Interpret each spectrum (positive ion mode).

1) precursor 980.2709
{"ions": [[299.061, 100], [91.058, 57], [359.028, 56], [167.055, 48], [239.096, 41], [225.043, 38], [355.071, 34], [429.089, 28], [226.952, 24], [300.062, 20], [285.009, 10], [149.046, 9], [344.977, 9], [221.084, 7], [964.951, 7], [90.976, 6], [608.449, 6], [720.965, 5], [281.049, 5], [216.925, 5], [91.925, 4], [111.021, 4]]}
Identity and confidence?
Reads as siloxane background ion. RT = 12.4 min

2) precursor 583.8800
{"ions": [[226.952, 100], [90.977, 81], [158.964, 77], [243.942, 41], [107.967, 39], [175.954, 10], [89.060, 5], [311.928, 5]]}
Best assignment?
Reads as inorganic or metal-containing ion. RT = 12.4 min

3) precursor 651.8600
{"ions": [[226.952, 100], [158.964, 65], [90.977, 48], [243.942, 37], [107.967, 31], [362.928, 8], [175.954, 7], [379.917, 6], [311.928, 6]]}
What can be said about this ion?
Reads as inorganic or metal-containing ion. RT = 12.4 min

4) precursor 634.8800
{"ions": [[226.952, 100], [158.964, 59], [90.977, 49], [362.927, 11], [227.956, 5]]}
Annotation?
Reads as inorganic or metal-containing ion. RT = 12.4 min

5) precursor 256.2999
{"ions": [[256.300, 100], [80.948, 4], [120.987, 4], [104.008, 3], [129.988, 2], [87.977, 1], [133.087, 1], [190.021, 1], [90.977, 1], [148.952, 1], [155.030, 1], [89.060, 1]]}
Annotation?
No annotation. RT = 12.5 min

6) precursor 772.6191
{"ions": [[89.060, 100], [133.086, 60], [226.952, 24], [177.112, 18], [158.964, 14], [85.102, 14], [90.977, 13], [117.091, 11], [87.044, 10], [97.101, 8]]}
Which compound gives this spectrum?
Likely CCCCCCCCCCCCCCCCCCOCCOCCOCCOCCOCCOCCOCCOCCOCCOCCOCCO or a close isomer (C40H82O12, [M+NH4]+). Class: Organooxygen compounds. RT = 12.5 min.
Possible structures for C40H82O12 [M+NH4]+ (probability): CCCCCCCCCCCCCCCCCCOCCOCCOCCOCCOCCOCCOCCOCCOCCOCCOCCO: 72% | other: 28%

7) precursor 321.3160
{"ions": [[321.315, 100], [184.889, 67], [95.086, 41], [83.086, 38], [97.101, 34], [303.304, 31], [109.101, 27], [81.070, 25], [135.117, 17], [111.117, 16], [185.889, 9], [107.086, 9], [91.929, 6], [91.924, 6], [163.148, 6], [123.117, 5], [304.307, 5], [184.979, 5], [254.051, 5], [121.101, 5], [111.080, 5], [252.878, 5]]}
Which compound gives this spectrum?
Composition C22H41O+; not identified further. RT = 12.5 min

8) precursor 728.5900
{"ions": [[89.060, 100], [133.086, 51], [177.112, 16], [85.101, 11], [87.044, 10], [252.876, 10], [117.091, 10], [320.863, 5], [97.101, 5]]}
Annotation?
Assigned ions: 87.044 C4H7O2+, 85.101 C6H13+. Tentatively CCCCCCCCCCCCCCCCCCOCCOCCOCCOCCOCCOCCOCCOCCOCCOCCO or a related isomer (C38H78O11, [M+NH4]+). Class: Organooxygen compounds. RT = 12.6 min.
Possible structures for C38H78O11 [M+NH4]+ (probability): CCCCCCCCCCCCCCCCCCOCCOCCOCCOCCOCCOCCOCCOCCOCCOCCO: 51% | other: 49%

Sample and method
Source given for the study: environmental samples
Instrument: Q Exactive
Study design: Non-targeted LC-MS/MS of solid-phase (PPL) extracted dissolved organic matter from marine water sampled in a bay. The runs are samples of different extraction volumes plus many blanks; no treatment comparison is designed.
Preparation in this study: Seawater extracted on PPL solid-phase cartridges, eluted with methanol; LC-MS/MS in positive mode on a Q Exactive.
This injection: extract: PPL solid-phase extraction; method: positive mode; material: seawater dissolved organic matter
Dataset: Marine DOM Hawaii K-Bay Survey
Tags: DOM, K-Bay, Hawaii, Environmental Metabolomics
